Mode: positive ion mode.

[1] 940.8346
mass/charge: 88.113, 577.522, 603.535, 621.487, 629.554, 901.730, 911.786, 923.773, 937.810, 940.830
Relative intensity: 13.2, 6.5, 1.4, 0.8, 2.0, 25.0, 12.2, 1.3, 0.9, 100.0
ion: -, C37H69O4+, C39H71O4+, -, C41H73O4+, -, -, -, -, precursor
Best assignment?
Ion formula probably C60H110NO6+. A better scan would help confirm this. RT 10.1 min.

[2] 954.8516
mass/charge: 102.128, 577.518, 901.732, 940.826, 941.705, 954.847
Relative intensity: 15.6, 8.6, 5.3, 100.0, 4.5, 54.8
ion: -, C37H69O4+, -, C60H110NO6+, -, precursor
Annotation?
Ion formula probably C61H112NO6+. RT 10.1 min.

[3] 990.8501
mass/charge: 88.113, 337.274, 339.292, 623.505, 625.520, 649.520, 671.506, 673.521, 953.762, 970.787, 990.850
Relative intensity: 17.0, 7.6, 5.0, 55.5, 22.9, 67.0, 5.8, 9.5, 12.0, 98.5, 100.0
ion: -, C21H37O3+, C21H39O3+, C41H67O4+, C41H69O4+, C43H69O4+, -, -, -, -, precursor
Annotation?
Ion formula probably C64H112NO6+. RT 10.1 min.

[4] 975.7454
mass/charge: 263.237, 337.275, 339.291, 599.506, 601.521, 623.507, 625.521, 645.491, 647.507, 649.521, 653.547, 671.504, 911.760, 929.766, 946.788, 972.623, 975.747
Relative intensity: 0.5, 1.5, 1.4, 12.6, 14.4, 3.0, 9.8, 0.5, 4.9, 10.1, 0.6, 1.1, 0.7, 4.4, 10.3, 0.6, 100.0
ion: -, C21H37O3+, C21H39O3+, -, -, -, -, -, -, -, -, -, -, -, -, -, precursor
Which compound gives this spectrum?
Ion formula probably C63H100NaO6+. RT 10.1 min.

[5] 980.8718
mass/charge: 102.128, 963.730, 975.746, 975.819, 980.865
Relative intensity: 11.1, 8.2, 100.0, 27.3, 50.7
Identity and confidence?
Ion formula probably C63H114NO6+. A better scan would help confirm this. Some main peaks are unassigned, so the spectrum may be mixed. RT 10.2 min.

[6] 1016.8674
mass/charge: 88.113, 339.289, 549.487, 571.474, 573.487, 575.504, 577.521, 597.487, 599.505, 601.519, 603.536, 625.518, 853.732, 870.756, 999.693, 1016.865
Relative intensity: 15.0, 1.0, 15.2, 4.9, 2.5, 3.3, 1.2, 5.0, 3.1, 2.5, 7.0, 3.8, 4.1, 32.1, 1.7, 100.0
ion: -, -, -, C37H63O4+, C37H65O4+, C37H67O4+, -, C39H65O4+, C39H67O4+, C39H69O4+, C39H71O4+, C41H69O4+, C55H97O6+, C55H100NO6+, -, precursor
Identity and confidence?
Ion formula probably C66H114NO6+. RT 10.2 min.

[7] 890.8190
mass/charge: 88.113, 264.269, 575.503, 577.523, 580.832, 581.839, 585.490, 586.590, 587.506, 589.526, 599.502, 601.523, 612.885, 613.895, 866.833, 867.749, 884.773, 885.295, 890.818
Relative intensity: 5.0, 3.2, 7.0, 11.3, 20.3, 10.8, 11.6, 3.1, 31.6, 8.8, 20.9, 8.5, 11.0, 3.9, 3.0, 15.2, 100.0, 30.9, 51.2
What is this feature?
Composition C56H108NO6+; not identified further. A better scan would help confirm this. Some main peaks are unassigned, so the spectrum may be mixed. RT 10.2 min.

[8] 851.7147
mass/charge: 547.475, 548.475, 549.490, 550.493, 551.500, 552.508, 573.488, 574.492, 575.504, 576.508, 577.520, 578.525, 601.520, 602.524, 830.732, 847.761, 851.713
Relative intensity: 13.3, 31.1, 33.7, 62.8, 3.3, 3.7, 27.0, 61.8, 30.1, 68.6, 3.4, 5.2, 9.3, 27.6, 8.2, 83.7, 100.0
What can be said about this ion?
Ion formula probably C53H96NaO6+. RT 10.3 min.

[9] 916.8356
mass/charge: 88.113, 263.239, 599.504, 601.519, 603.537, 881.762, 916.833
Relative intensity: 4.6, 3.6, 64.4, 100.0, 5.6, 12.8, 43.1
ion: -, -, -, C39H69O4+, C39H71O4+, -, precursor
What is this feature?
Ion formula probably C58H110NO6+. RT 10.3 min.

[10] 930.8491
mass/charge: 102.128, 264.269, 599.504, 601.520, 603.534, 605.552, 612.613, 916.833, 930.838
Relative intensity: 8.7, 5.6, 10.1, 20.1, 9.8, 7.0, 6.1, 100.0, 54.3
ion: -, C18H34N+, -, C39H69O4+, C39H71O4+, C39H73O4+, C42H78NO+, C58H110NO6+, precursor
Annotation?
Ion formula probably C59H112NO6+. RT 10.3 min.

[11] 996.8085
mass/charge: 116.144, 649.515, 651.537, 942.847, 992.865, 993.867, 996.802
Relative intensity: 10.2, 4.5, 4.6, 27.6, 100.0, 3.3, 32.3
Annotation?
Ion formula probably C65H106NO6+. Some main peaks are unassigned, so the spectrum may be mixed. RT 10.3 min.

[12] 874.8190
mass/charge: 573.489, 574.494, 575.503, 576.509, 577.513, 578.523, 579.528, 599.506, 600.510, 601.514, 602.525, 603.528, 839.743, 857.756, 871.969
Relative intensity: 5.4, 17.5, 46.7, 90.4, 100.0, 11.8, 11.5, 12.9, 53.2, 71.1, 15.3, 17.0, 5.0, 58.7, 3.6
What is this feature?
Ion formula probably C56H108NO5+. RT 10.3 min.

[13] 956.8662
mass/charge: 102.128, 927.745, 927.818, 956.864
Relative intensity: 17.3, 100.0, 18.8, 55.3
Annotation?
Ion formula probably C61H114NO6+. RT 10.3 min.

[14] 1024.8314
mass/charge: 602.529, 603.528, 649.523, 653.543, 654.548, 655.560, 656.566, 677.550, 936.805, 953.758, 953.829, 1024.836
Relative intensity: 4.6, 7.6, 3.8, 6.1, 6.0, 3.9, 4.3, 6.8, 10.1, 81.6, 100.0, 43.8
ion: C42H68NO+, -, -, -, C42H72NO4+, -, C42H74NO4+, C45H73O4+, C60H106NO6+, C63H101O6+, C65H109O4+, precursor
Which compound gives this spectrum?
C67H110NO6+; most likely C67H106O6 as [M+NH4]+. No structure assigned. A better scan would help confirm this. RT 10.4 min.

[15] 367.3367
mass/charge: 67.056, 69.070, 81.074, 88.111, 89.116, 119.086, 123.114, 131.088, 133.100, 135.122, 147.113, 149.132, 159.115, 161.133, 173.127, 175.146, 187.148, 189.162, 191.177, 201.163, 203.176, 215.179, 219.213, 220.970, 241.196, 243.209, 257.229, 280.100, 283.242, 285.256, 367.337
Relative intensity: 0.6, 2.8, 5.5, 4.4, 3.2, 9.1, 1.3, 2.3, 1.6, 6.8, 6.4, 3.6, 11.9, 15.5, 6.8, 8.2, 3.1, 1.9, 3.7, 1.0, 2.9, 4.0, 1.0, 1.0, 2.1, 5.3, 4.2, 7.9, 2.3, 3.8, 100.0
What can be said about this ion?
Ion formula probably C27H43+. RT 10.4 min.

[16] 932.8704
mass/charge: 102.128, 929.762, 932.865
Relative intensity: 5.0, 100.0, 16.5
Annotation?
Ion formula probably C59H114NO6+. A better scan would help confirm this. Some main peaks are unassigned, so the spectrum may be mixed. RT 10.4 min.

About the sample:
Organism: Mus musculus
Study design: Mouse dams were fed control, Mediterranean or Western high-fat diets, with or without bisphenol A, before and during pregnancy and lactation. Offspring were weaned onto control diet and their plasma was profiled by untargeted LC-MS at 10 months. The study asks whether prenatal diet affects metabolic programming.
Sample metadata: time: 10 months; material: plasma; treatment: maternal control diet plus BPA
Data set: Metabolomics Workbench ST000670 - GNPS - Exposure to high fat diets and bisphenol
